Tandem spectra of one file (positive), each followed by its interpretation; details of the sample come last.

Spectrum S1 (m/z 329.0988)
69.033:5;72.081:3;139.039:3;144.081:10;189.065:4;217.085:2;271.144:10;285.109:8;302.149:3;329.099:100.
Composition C16H18NaO6+; not identified further. Another ion of the same compound would help confirm this. Retention 3.6 min.

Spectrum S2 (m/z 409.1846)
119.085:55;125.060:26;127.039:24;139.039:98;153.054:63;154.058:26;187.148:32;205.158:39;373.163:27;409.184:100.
Ion formula probably C21H29O8+. Retention 3.6 min.
Fragment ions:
409.184 C21H29O8+ (precursor)
373.163 C21H25O6+ loss of 2 H2O
205.158 C14H21O+
187.148 C14H19+
153.054 C8H9O3+
139.039 C7H7O3+
127.039 C6H7O3+
125.060 C7H9O2+
119.085 C9H11+

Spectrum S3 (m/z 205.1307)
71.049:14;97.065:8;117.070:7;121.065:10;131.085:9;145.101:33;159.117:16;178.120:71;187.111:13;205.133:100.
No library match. No confident formula. Neutral losses: HCN to 178.120. Small ions: 97.065 C6H9O+, 71.049 C4H7O+. Retention 3.6 min.

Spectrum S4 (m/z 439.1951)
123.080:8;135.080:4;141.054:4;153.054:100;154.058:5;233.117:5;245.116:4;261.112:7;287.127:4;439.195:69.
Likely formula C22H30O9 ([M+H]+, ion C22H31O9+). Retention 3.6 min.
Fragment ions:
439.195 C22H31O9+ (precursor)
261.112 C15H17O4+
233.117 C14H17O3+
153.054 C8H9O3+
141.054 C7H9O3+
135.080 C9H11O+
123.080 C8H11O+

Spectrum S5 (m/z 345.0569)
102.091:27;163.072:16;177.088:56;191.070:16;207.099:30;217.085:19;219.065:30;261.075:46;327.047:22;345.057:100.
Ion formula probably C15H14NaO8+. This scan alone may not settle the call. Retention 3.6 min.
Possible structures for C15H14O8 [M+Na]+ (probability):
COc1cc(O)c(C(=O)O)c(C2=CC(=O)OC2(C)CC(=O)O)c1: 19%
Altenuic acid IV, COc1cc(O)c(C(=O)O)c(C(=CC(=O)O)C(C)=CC(=O)O)c1: 9%
not listed: 72%
Fragment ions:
345.057 C15H14NaO8+ (precursor)
327.047 C15H12NaO7+ loss of H2O
261.075 C14H13O5+ loss of CHNaO3
219.065 C12H11O4+
217.085 C13H13O3+
191.070 C11H11O3+

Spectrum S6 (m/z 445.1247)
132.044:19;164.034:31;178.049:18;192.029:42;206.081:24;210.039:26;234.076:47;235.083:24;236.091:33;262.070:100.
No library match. Tentative formulas, best first: C21H21N2O9+ 0.19. Retention 3.6 min.

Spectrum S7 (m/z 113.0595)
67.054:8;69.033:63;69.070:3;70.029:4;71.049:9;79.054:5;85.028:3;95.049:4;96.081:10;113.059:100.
Tentatively (Hydroxyethyl)methacrylate, C=C(C)C(=O)OCCO (C6H10O3, [M+H-H2O]+). Retention 3.6 min.
Possible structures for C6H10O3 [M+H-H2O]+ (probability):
(Hydroxyethyl)methacrylate, C=C(C)C(=O)OCCO: 66%
not listed: 34%
Fragment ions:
113.059 C6H9O2+ (precursor)
95.049 C6H7O+ loss of H2O
85.028 C4H5O2+ loss of C2H4
71.049 C4H7O+ loss of C2H2O
69.070 C5H9+ loss of CO2
69.033 C4H5O+ loss of C2H4O
67.054 C5H7+ loss of CH2O2

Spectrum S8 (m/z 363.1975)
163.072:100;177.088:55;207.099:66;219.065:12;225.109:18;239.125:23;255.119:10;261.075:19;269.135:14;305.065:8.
Likely formula C13H26N6O6 ([M+H]+, ion C13H27N6O6+). This scan alone may not settle the call. Retention 3.6 min.
Possible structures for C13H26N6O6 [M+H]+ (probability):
COCN(CO)c1nc(N(CO)COC)nc(N(COC)COC)n1: 18%
COCN(COC)c1nc(N(CO)CO)nc(N(COC)COC)n1: 11%
not listed: 71%
Fragment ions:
269.135 C10H17N6O3+ loss of C3H10O3
177.088 C7H9N6+
163.072 C6H7N6+

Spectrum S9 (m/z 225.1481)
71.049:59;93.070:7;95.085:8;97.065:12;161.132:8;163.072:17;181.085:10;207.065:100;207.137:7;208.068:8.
Composition C13H21O3+; not identified further. Retention 3.7 min.

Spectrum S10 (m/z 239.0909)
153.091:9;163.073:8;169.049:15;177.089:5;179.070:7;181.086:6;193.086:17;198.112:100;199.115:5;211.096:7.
Composition C12H15O5+; not identified further. This scan alone may not settle the call. Much of the strong signal is not assigned to this ion. Retention 3.7 min.

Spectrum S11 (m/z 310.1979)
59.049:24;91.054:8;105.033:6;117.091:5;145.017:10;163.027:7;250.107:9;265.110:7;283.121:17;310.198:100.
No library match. No confident formula. Small ions: 117.091 C6H13O2+, 91.054 C7H7+, 59.049 C3H7O+. Retention 3.7 min.

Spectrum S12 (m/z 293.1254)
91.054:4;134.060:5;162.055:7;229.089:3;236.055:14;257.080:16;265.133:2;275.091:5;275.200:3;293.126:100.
Tentatively ciproxifan, O=C(c1ccc(OCCCc2cnc[nH]2)cc1)C1CC1 (C16H18N2O2, [M+Na]+). Retention 3.7 min.
Possible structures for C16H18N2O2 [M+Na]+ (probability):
ciproxifan, O=C(c1ccc(OCCCc2cnc[nH]2)cc1)C1CC1: 58%
Quinolactacin A, CCC(C)C1N=C(O)c2c1n(C)c1ccccc1c2=O: 6%
not listed: 36%
Fragment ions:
293.126 C16H18N2NaO2+ (precursor)
236.055 C12H9N2NaO2+•
162.055 C9H8NO2+
134.060 C8H8NO+
91.054 C7H7+

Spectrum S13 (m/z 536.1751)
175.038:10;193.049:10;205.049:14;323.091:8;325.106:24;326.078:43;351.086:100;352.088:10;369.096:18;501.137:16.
Likely formula C25H26O12 ([M+NH4]+, ion C25H30NO12+). Retention 3.7 min.
Fragment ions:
501.137 C25H25O11+ loss of H2O + NH3
369.096 C20H17O7+
326.078 C18H14O6+•
325.106 C19H17O5+
323.091 C19H15O5+
205.049 C11H9O4+
193.049 C10H9O4+
175.038 C10H7O3+

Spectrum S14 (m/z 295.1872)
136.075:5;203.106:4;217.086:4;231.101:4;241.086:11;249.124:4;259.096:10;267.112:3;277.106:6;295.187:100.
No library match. No confident formula. Retention 3.7 min.

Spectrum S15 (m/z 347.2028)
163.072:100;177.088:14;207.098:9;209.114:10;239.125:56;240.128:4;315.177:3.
Tentatively COCNc1nc(N(COC)COC)nc(N(COC)COC)n1 (C13H26N6O5, [M+H]+). Retention 3.8 min.
Possible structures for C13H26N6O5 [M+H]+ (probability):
COCNc1nc(N(COC)COC)nc(N(COC)COC)n1: 69%
not listed: 31%
Fragment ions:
177.088 C7H9N6+
163.072 C6H7N6+

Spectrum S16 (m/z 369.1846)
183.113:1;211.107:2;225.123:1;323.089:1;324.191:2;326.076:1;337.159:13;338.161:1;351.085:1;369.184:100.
Tentatively COCNc1nc(N(COC)COC)nc(N(COC)COC)n1 (C13H26N6O5, [M+Na]+). Another ion of the same compound would help confirm this. Retention 3.8 min.
Fragment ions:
369.184 C13H26N6NaO5+ (precursor)
337.159 C12H22N6NaO4+ loss of CH4O
225.123 C11H17N2O3+
211.107 C10H15N2O3+
183.113 C9H15N2O2+

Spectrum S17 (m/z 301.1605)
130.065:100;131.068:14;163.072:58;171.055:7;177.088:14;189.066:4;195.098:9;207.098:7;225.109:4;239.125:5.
Likely formula C11H20N6O4 ([M+H]+, ion C11H21N6O4+). This scan alone may not settle the call. Retention 3.8 min.
Possible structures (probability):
COCNc1nc(N(CO)COC)nc(N(CO)COC)n1 as [M+H-H2O]+: 15%
COCNc1nc(NC(C)=O)nc(N(COC)COC)n1 as [M+H]+: 6%
COCN(CO)c1nc(NCO)nc(N(COC)COC)n1 as [M+H-H2O]+: 5%
COCNc1nc(N(C)COC)nc(N(C=O)COC)n1 as [M+H]+: 3%
not listed: 71%
Fragment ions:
239.125 C9H15N6O2+ loss of C2H6O2
225.109 C8H13N6O2+ loss of C3H8O2
207.098 C8H11N6O+ loss of C3H10O3
195.098 C7H11N6O+
163.072 C6H7N6+

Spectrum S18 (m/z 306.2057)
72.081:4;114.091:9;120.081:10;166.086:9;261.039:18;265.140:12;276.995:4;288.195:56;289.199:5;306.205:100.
Likely formula C18H27NO3 ([M+H]+, ion C18H28NO3+). Retention 3.8 min.
Fragment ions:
306.205 C18H28NO3+ (precursor)
288.195 C18H26NO2+ loss of H2O
166.086 C9H12NO2+
120.081 C8H10N+
114.091 C6H12NO+
72.081 C4H10N+

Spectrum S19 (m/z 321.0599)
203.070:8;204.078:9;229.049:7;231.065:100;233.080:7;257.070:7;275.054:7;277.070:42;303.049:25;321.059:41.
[M+H]+ of C15H12O8; a weak lead is alternarian acid, COc1cc(O)c(C(=O)O)c(-c2c(C)cc(C(=O)O)oc2=O)c1 or something close to it. Retention 3.8 min.
Possible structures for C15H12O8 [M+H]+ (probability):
alternarian acid, COc1cc(O)c(C(=O)O)c(-c2c(C)cc(C(=O)O)oc2=O)c1: 9%
Alternatain B, COc1cc(O)c(C(=O)O)c(-c2cc(=O)oc(C(=O)O)c2C)c1: 5%
not listed: 86%
Fragment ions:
321.059 C15H13O8+ (precursor)
303.049 C15H11O7+ loss of H2O
277.070 C14H13O6+ loss of CO2
275.054 C14H11O6+ loss of CH2O2
233.080 C13H13O4+ loss of C2O4
231.065 C13H11O4+ loss of C2H2O4
229.049 C13H9O4+ loss of C2H4O4
203.070 C12H11O3+

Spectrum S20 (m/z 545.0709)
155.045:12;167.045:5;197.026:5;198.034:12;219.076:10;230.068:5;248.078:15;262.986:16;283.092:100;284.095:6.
[M+H]+ of C21H24N2O9S3; a weak lead is Outovirin C, COc1ccc(C2SSSC34CC5(O)C(O)C=CC(O)C5ON3C(=O)C2N(C)C4=O)c(O)c1OC or something close to it. Retention 3.8 min.
Possible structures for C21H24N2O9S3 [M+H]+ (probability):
Outovirin C, COc1ccc(C2SSSC34CC5(O)C(O)C=CC(O)C5ON3C(=O)C2N(C)C4=O)c(O)c1OC: 32%
not listed: 68%
Fragment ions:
283.092 C12H15N2O6+
262.986 C8H7O8S+
248.078 C12H12N2O4+•
219.076 C11H11N2O3+
197.026 C9H9O3S+
167.045 C7H7N2O3+
155.045 C6H7N2O3+

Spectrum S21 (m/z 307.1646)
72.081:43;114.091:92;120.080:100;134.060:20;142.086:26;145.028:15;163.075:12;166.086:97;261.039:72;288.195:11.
[M+H]+ of C16H22N2O4; a weak lead is Acetyl-valyl-phenylalanine, CC(=O)NC(C(=O)NC(Cc1ccccc1)C(=O)O)C(C)C or something close to it. Retention 3.8 min.
Possible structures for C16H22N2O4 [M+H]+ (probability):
Acetyl-valyl-phenylalanine, CC(=O)NC(C(=O)NC(Cc1ccccc1)C(=O)O)C(C)C: 26%
not listed: 74%
Fragment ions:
166.086 C9H12NO2+
163.075 C10H11O2+
145.028 C9H5O2+
142.086 C7H12NO2+
134.060 C8H8NO+
120.080 C8H10N+
114.091 C6H12NO+
72.081 C4H10N+

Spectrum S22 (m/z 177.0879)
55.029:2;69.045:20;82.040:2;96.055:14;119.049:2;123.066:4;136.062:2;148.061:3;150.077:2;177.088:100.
Likely formula C7H8N6 ([M+H]+, ion C7H9N6+). Retention 3.8 min.
Fragment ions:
177.088 C7H9N6+ (precursor)
150.077 C6H8N5+ loss of HCN
148.061 C6H6N5+ loss of CH3N
136.062 C5H6N5+ loss of C2H3N
123.066 C5H7N4+ loss of C2H2N2
96.055 C4H6N3+ loss of C3H3N3
82.040 C3H4N3+ loss of C4H5N3
69.045 C3H5N2+
55.029 C2H3N2+

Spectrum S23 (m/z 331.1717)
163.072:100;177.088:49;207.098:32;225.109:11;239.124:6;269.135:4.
Ion formula probably C12H23N6O5+. Retention 3.8 min.
Possible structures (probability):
COCN(COC)c1nc(NC=O)nc(N(COC)COC)n1 as [M+H]+: 8%
COCN(CO)c1nc(N(CO)COC)nc(N(CO)COC)n1 as [M+H-H2O]+: 6%
COCN(CO)c1nc(N(CO)CO)nc(N(COC)COC)n1 as [M+H-H2O]+: 3%
not listed: 83%
Fragment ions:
269.135 C10H17N6O3+ loss of C2H6O2
239.124 C9H15N6O2+ loss of C3H8O3
225.109 C8H13N6O2+
177.088 C7H9N6+
163.072 C6H7N6+

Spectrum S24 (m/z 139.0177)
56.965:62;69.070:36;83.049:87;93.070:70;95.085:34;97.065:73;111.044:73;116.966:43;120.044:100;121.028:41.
Likely calcium adduct ion: CaC4H7N2O+. This scan alone may not settle the call. Retention 3.9 min.

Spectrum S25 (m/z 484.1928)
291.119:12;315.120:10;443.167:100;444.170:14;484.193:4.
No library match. Tentative formulas, best first: C24H31NNaO8+ 0.45; C19H35NO11P+ 0.27; C30H30NO3S+ 0.21. Retention 3.9 min.

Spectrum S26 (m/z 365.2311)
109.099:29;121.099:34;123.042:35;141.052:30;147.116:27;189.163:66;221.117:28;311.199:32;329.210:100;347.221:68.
Likely formula C21H32O5 ([M+H]+, ion C21H33O5+). This scan alone may not settle the call. Retention 3.9 min.
Fragment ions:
347.221 C21H31O4+ loss of H2O
329.210 C21H29O3+ loss of 2 H2O
311.199 C21H27O2+ loss of 3 H2O
221.117 C13H17O3+
189.163 C14H21+
147.116 C11H15+

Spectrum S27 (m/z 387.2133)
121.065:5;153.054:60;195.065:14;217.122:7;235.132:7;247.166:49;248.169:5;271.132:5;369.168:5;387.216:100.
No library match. Tentative formulas, best first: C21H32NaO5+ 0.08. Small ions: 153.054 C8H9O3+, 121.065 C8H9O+. Retention 3.9 min.

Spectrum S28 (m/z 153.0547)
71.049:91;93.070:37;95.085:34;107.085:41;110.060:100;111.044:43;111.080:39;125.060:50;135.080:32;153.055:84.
Composition C8H9O3+; not identified further. Retention 3.9 min.
Fragment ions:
153.055 C8H9O3+ (precursor)
125.060 C7H9O2+ loss of CO
111.044 C6H7O2+ loss of C2H2O
71.049 C4H7O+ loss of C4H2O2

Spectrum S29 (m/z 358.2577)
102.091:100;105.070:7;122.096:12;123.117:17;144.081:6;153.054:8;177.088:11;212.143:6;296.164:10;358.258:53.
Ion formula probably C19H36NO5+. Retention 3.9 min.
Possible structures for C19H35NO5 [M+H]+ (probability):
CCCCOC(=O)CCC(=O)OC1CC(C)(C)N(CCO)C(C)(C)C1 (in silico): 12%
not listed: 88%
Fragment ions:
358.258 C19H36NO5+ (precursor)
153.054 C8H9O3+
144.081 C10H10N+
123.117 C9H15+
122.096 C8H12N+
105.070 C8H9+
102.091 C5H12NO+

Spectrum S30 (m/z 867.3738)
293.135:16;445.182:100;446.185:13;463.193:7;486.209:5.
Ion formula probably C44H60NaO16+. Another ion of the same compound would help confirm this. Retention 3.9 min.
Fragment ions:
463.193 C22H32NaO9+
445.182 C22H30NaO8+
293.135 C14H22NaO5+

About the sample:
Study organism: Alternaria
Instrument: Q Exactive
Preparation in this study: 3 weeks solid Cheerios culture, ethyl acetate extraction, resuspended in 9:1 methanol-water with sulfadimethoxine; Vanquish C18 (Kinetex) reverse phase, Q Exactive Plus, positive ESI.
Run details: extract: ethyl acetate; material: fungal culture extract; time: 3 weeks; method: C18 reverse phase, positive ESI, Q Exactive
Data set: Chemical and Genetic Fungal Diversity
